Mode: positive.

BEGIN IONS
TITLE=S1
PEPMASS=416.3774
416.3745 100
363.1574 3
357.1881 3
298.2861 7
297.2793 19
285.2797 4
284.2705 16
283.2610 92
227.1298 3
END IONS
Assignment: Ion formula probably C24H50NO4+. RT 381 s.
Fragment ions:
  416.3745: C24H50NO4+ precursor
  297.2793: C19H37O2+
  285.2797: C18H37O2+
  283.2610: C18H35O2+

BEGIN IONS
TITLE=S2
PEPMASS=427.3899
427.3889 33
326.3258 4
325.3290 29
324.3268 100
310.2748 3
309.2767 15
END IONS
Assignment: Tentatively carboxymethyl-dimethyl-[3-(octadecanoylamino)propyl]azanium, CCCCCCCCCCCCCCCCCC(=O)NCCC[N+](C)(C)CC(=O)[O-] or a related isomer (C25H50N2O3, [M+H]+). This scan alone may not settle the call. RT 384 s.
Fragment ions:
  427.3889: C25H51N2O3+ precursor
  324.3268: C21H42NO+
  309.2767: C20H37O2+
Ranked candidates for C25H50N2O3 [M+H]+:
  carboxymethyl-dimethyl-[3-(octadecanoylamino)propyl]azanium, CCCCCCCCCCCCCCCCCC(=O)NCCC[N+](C)(C)CC(=O)[O-] (0.55)
  CC(C)CCCCCCCCCCCCCCC(=O)NCCC[N+](C)(C)CC(=O)[O-] (0.04)
  other (0.41)

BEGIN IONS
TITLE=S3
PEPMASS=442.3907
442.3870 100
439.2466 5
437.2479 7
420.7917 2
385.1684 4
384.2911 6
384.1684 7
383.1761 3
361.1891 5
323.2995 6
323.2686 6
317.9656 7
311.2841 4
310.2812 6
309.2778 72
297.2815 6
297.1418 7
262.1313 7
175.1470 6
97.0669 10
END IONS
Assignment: Ion formula C26H52NO4+; adduct and structure open. This scan alone may not settle the call. RT 387 s.
Fragment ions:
  442.3870: C26H52NO4+ precursor
  309.2778: C20H37O2+
  175.1470: C13H19+

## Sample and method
Source: Homo sapiens
Mass spectrometer: maXis
Preparation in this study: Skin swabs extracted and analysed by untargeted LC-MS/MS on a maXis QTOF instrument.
Run details: material: skin swab; clinical group: psoriasis
Project: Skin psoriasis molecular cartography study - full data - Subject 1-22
Tags: Skin, Psoriasis
